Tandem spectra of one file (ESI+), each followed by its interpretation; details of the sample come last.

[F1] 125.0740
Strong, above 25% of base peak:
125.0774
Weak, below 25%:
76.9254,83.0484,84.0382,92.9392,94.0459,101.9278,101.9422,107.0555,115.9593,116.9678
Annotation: Likely inorganic or metal-containing ion. RT 446 s.

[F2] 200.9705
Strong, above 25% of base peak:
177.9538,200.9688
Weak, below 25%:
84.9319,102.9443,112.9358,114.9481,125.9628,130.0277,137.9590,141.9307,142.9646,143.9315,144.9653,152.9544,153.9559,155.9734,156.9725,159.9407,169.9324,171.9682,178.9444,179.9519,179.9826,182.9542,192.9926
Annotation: Likely inorganic or metal-containing ion. This scan alone may not settle the call. RT 447 s.

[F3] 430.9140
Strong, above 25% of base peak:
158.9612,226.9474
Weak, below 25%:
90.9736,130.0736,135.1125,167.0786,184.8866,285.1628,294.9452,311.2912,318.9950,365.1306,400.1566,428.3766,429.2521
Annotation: Likely inorganic or metal-containing ion. RT 450 s.

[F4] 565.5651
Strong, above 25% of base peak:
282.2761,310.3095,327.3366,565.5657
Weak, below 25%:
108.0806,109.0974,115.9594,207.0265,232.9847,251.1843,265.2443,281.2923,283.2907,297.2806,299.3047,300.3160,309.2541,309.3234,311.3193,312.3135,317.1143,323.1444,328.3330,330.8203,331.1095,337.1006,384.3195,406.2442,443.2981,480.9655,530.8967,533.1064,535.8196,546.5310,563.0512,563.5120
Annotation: Tentative composition C36H73N2O2+. RT 437 s.
Possible structures for C36H72N2O2 [M+H]+ (probability): N-[2-(hexadecanoylamino)ethyl]octadecanamide, CCCCCCCCCCCCCCCCCC(=O)NCCNC(=O)CCCCCCCCCCCCCCC 0.38; N-[4-(hexadecanoylamino)butyl]hexadecanamide, CCCCCCCCCCCCCCCC(=O)NCCCCNC(=O)CCCCCCCCCCCCCCC 0.06; other 0.56
Assigned peaks: 108.0806 C7H10N+; 281.2923 C18H37N2+; 282.2761 C18H36NO+; 297.2806 C19H37O2+; 299.3047 C18H39N2O+; 309.3234 C20H41N2+; 310.3095 C20H40NO+; 327.3366 C20H43N2O+; 565.5657 C36H73N2O2+ precursor

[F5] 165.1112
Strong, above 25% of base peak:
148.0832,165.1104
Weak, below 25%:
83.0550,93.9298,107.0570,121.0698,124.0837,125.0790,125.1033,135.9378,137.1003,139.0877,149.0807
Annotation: Tentative composition C6H14N4Na+. The call may need more than this one scan. RT 450 s.
Assigned peaks: 107.0570 C4H8N2Na+ loss of C2H6N2; 124.0837 C4H11N3Na+ loss of C2H3N; 125.1033 C5H14N2Na+ loss of CN2; 148.0832 C6H11N3Na+ loss of NH3; 149.0807 C5H10N4Na+ loss of CH4; 165.1104 C6H14N4Na+ precursor

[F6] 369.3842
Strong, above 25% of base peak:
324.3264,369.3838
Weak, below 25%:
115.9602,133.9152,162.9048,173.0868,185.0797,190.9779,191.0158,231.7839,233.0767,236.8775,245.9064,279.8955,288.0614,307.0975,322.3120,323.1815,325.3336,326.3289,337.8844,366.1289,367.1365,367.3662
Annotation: Likely formula C23H48N2O ([M+H]+, ion C23H49N2O+). This scan alone may not settle the call. RT 448 s.
Possible structures for C23H48N2O [M+H]+ (probability): Stearamidopropyl dimethylamine, CCCCCCCCCCCCCCCCCC(=O)NCCCN(C)C 0.37; N-[3-(dimethylamino)propyl]-16-methylheptadecanamide, CC(C)CCCCCCCCCCCCCCC(=O)NCCCN(C)C 0.16; N-[1-(dimethylamino)propan-2-yl]octadecanamide, CCCCCCCCCCCCCCCCCC(=O)NC(C)CN(C)C 0.04; other 0.43
Assigned peaks: 324.3264 C21H42NO+ loss of C2H7N; 369.3838 C23H49N2O+ precursor

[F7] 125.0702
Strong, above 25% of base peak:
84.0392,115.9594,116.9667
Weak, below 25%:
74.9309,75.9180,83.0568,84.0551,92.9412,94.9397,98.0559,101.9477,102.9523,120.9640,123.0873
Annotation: Likely inorganic or metal-containing ion. This scan alone may not settle the call. RT 447 s.

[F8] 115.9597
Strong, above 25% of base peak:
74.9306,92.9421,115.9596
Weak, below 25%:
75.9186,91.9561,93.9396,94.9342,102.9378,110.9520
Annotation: Likely inorganic or metal-containing ion. RT 448 s.

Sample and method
Organism or sample type: Homo sapiens
Acquired on: maXis
Study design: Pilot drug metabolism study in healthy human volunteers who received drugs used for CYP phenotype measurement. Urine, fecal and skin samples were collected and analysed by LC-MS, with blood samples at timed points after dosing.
Clinical group: healthy
Material: skin
Dataset: DrugMetabolism
Accession: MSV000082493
